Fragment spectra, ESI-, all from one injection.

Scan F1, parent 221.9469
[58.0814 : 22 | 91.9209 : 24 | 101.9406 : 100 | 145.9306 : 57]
Reads as inorganic or metal-containing ion. Estimated probability 0.80. Observed at 813 s. CE 35.

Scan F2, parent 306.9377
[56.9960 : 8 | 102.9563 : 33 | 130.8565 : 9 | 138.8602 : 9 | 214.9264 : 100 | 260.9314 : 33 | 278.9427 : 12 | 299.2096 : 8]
Reads as inorganic or metal-containing ion. Estimated probability 0.80. Observed at 813 s. CE 35.

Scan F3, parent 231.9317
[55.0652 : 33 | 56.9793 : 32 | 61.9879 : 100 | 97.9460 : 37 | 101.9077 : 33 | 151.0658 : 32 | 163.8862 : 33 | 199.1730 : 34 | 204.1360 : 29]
Reads as inorganic or metal-containing ion. This scan alone may not settle the call. Estimated probability 0.78. Observed at 813 s. CE 35.

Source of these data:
Sample origin: Vibrio cholerae
Acquired on: Thermo Fusion Orbitrap
Strain: N16961 background
Material: bacterial cells
Method: rp neg
This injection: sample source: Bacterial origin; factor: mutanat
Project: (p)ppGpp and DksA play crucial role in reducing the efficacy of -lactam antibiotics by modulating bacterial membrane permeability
